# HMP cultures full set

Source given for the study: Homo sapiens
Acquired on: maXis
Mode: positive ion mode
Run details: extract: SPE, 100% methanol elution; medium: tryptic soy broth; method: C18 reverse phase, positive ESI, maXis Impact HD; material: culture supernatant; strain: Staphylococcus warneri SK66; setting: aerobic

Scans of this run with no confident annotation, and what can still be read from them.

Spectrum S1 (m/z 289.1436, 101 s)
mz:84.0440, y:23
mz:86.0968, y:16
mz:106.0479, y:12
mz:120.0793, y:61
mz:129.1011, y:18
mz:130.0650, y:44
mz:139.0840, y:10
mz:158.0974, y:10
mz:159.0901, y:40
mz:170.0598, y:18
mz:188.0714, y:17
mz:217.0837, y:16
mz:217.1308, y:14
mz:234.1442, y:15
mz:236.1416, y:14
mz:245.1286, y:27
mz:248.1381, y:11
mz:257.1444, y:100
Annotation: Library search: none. No confident formula. By mass alone: 130.0650 C9H8N+, 86.0968 C5H12N+, 84.0440 C4H6NO+.

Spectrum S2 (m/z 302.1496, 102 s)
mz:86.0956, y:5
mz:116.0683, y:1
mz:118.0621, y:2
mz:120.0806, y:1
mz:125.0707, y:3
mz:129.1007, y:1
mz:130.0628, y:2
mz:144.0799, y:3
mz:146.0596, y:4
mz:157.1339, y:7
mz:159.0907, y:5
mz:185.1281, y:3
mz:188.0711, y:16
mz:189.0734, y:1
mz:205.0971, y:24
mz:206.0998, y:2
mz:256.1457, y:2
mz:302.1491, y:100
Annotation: [M+H]+ of C16H19N3O3; a weak lead is prolyltryptophan, O=C(O)C(Cc1c[nH]c2ccccc12)NC(=O)C1CCCN1 or something close to it. Class: Carboxylic acids and derivatives. (p = 0.51).
Fragment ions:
- 302.1491: C16H20N3O3+ precursor
- 256.1457: C15H18N3O+ loss of CH2O2
- 205.0971: C11H13N2O2+ loss of C5H7NO
- 188.0711: C11H10NO2+
- 159.0907: C10H11N2+
- 146.0596: C9H8NO+
- 144.0799: C10H10N+
- 129.1007: C6H13N2O+
- 125.0707: C6H9N2O+
- 86.0956: C5H12N+
Chance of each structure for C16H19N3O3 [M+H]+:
- 0.41 prolyltryptophan, O=C(O)C(Cc1c[nH]c2ccccc12)NC(=O)C1CCCN1
- 0.59 none of these

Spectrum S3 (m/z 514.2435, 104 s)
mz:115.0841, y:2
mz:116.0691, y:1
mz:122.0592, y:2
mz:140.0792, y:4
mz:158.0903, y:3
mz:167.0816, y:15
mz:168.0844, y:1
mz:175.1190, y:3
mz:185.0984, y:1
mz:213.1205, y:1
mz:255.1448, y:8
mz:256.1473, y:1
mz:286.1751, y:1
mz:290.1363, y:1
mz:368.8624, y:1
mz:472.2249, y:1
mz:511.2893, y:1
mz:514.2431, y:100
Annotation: C21H36N7O6S+; most likely C21H35N7O6S as [M+H]+. No structure assigned. This scan alone may not settle the call. (p = 0.77).
Fragment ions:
- 255.1448: C11H19N4O3+
- 175.1190: C6H15N4O2+
- 167.0816: C8H11N2O2+
- 122.0592: C7H8NO+

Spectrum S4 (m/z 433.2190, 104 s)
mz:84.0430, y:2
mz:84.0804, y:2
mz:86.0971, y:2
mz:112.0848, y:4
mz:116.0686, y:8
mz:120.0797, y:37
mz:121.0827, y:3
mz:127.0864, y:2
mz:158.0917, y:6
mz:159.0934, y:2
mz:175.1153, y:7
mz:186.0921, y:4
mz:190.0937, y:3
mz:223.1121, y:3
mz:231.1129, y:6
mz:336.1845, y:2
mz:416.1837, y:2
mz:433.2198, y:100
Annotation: [M+H]+ of C20H28N6O5; a weak lead is PyroGlu-Phe-Arg, NC(N)=NCCCC(NC(=O)C(Cc1ccccc1)NC(=O)C1CCC(=O)N1)C(=O)O or something close to it. This scan alone may not settle the call. (p = 0.61).
Fragment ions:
- 433.2198: C20H29N6O5+ precursor
- 231.1129: C13H15N2O2+
- 223.1121: C16H15O+
- 190.0937: C5H12N5O3+
- 186.0921: C12H12NO+
- 158.0917: C6H12N3O2+
- 127.0864: C6H11N2O+
- 86.0971: C5H12N+
- 84.0804: C5H10N+
Chance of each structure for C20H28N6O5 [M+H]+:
- 0.61 PyroGlu-Phe-Arg, NC(N)=NCCCC(NC(=O)C(Cc1ccccc1)NC(=O)C1CCC(=O)N1)C(=O)O
- 0.39 none of these

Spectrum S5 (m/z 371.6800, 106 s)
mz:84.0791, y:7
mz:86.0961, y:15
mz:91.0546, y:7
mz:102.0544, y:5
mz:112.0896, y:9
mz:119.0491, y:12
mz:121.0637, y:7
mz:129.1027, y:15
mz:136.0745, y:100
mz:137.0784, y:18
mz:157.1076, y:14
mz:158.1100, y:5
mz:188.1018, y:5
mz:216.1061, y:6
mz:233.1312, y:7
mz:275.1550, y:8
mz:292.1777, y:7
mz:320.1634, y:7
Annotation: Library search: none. No confident formula. By mass alone: 129.1027 C6H13N2O+, 91.0546 C7H7+, 86.0961 C5H12N+.

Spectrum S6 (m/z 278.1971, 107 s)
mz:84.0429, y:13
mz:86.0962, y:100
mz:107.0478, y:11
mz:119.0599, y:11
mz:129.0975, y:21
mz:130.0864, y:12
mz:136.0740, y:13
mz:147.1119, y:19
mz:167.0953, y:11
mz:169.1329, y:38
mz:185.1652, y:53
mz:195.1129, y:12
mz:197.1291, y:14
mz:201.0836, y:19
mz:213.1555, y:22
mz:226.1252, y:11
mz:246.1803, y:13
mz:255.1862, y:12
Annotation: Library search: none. No confident formula. By mass alone: 119.0599 C7H7N2+, 86.0962 C5H12N+.

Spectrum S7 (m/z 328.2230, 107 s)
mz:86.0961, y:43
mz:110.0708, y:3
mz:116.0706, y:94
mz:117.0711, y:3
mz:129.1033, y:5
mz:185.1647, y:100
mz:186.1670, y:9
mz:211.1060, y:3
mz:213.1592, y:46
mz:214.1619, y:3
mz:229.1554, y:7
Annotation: [M+H]+ of C16H29N3O4; a weak lead is Leu-Val-Pro, CC(C)CC(N)C(=O)NC(C(=O)N1CCCC1C(=O)O)C(C)C or something close to it. (p = 0.52).
Fragment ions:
- 229.1554: C11H21N2O3+ loss of C5H9NO
- 213.1592: C11H21N2O2+
- 185.1647: C10H21N2O+
- 116.0706: C5H10NO2+
- 86.0961: C5H12N+
Chance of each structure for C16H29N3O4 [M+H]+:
- 0.10 Ile-Val-Pro, CCC(C)C(N)C(=O)NC(C(=O)N1CCCC1C(=O)O)C(C)C
- 0.08 Val-Ile-Pro, CCC(C)C(NC(=O)C(N)C(C)C)C(=O)N1CCCC1C(=O)O
- 0.06 Leu-Val-Pro, CC(C)CC(N)C(=O)NC(C(=O)N1CCCC1C(=O)O)C(C)C
- 0.04 Val-Leu-Pro, CC(C)CC(NC(=O)C(N)C(C)C)C(=O)N1CCCC1C(=O)O
- 0.72 none of these

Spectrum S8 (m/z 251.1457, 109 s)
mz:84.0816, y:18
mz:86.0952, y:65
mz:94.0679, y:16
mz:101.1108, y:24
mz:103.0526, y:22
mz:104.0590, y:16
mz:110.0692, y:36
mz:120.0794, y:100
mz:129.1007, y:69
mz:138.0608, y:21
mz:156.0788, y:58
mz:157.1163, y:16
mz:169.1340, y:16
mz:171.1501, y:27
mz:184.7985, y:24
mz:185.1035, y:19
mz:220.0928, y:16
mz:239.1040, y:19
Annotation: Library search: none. No confident formula. By mass alone: 86.0952 C5H12N+.

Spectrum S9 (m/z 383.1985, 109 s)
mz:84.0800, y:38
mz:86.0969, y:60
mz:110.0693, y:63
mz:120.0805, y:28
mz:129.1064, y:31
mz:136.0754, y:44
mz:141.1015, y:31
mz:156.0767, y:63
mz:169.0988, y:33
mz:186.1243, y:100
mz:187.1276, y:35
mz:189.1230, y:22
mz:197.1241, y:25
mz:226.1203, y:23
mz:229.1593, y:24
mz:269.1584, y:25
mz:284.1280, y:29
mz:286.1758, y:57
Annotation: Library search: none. No confident formula. By mass alone: 86.0969 C5H12N+, 84.0800 C5H10N+.

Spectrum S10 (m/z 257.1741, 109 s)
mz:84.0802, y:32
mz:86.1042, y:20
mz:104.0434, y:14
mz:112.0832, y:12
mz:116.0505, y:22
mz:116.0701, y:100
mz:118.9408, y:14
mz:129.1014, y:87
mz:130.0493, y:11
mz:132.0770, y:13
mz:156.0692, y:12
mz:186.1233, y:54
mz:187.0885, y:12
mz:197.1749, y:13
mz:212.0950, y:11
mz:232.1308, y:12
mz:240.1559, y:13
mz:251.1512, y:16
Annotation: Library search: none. No confident formula. By mass alone: 84.0802 C5H10N+.

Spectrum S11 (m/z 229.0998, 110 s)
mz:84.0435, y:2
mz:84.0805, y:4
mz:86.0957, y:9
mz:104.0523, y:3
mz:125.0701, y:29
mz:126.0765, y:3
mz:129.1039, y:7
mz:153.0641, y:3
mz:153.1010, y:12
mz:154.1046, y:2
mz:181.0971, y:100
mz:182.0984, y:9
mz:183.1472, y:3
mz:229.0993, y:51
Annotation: [M+H]+ of C10H16N2O2S; a weak lead is cyclo(methionylpropyl), CSCCC1NC(=O)C2CCCN2C1=O or something close to it. (p = 0.58).
Fragment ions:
- 229.0993: C10H17N2O2S+ precursor
- 181.0971: C9H13N2O2+ loss of CH4S
- 153.1010: C8H13N2O+ loss of C2H4OS
- 125.0701: C6H9N2O+
- 86.0957: C5H12N+
- 84.0805: C5H10N+
Chance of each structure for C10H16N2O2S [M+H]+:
- 0.58 cyclo(methionylpropyl), CSCCC1NC(=O)C2CCCN2C1=O
- 0.42 none of these

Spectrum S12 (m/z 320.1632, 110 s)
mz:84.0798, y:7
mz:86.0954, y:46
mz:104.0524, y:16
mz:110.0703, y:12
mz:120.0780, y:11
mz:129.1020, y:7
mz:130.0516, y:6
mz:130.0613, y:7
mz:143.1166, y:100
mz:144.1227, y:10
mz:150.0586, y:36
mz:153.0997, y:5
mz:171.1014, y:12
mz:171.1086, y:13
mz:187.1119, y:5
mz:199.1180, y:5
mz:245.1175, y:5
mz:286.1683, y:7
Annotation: C13H26N3O4S+; most likely C13H25N3O4S as [M+H]+. No structure assigned. This scan alone may not settle the call. (p = 0.90).
Fragment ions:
- 171.1014: C9H15O3+
- 150.0586: C5H12NO2S+
- 143.1166: C7H15N2O+
- 130.0613: C4H8N3O2+
- 129.1020: C6H13N2O+
- 110.0703: C5H8N3+
- 104.0524: C4H10NS+
- 86.0954: C5H12N+
- 84.0798: C5H10N+

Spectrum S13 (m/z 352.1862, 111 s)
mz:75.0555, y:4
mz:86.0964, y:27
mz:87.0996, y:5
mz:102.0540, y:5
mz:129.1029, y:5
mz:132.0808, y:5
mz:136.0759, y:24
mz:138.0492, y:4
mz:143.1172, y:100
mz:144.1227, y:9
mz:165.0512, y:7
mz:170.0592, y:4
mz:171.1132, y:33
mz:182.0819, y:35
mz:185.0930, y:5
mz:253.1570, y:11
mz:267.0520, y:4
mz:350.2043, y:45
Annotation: [M+H]+ of C17H25N3O5; a weak lead is Gly-Leu-Tyr, CC(C)CC(NC(=O)CN)C(=O)NC(Cc1ccc(O)cc1)C(=O)O or something close to it. (p = 0.51).
Fragment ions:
- 253.1570: C16H19N3+•
- 185.0930: C8H13N2O3+
- 182.0819: C9H12NO3+
- 171.1132: C8H15N2O2+
- 165.0512: C4H9N2O5+
- 143.1172: C7H15N2O+
- 136.0759: C8H10NO+
- 132.0808: C9H10N+
- 129.1029: C6H13N2O+
- 102.0540: C4H8NO2+
- 86.0964: C5H12N+
Chance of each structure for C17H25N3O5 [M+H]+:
- 0.29 Gly-Leu-Tyr, CC(C)CC(NC(=O)CN)C(=O)NC(Cc1ccc(O)cc1)C(=O)O
- 0.16 Gly-Ile-Tyr, CCC(C)C(NC(=O)CN)C(=O)NC(Cc1ccc(O)cc1)C(=O)O
- 0.55 none of these

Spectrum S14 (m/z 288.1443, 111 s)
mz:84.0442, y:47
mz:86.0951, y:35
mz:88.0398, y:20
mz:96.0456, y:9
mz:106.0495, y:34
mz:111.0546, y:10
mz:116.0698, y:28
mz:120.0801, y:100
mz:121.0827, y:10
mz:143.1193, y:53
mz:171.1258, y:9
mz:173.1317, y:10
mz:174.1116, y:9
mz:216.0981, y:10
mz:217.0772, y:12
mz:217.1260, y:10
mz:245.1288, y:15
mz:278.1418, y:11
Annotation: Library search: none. No confident formula. By mass alone: 116.0698 C5H10NO2+, 111.0546 C5H7N2O+, 106.0495 C3H8NO3+, 88.0398 C3H6NO2+, 86.0951 C5H12N+, 84.0442 C4H6NO+.

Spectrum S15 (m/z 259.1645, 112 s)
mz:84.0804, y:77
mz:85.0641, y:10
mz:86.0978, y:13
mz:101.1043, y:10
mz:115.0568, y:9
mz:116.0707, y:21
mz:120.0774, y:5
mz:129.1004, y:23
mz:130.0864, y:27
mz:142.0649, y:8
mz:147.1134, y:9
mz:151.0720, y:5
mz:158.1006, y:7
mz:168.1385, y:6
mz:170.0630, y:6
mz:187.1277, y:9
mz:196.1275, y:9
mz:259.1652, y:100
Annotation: C12H23N2O4+; most likely C12H22N2O4 as [M+H]+. No structure assigned. (p = 0.81).
Fragment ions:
- 259.1652: C12H23N2O4+ precursor
- 168.1385: C10H18NO+ loss of C2H5NO3
- 151.0720: C4H11N2O4+
- 147.1134: C6H15N2O2+
- 142.0649: C10H8N+
- 130.0864: C6H12NO2+
- 116.0707: C5H10NO2+
- 85.0641: C5H9O+
- 84.0804: C5H10N+
Chance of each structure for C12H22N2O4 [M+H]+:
- 0.14 N6-Cyclopentyloxycarbon-yl-lysine (Cyc), NC(CCCCNC(=O)OC1CCCC1)C(=O)O
- 0.86 none of these
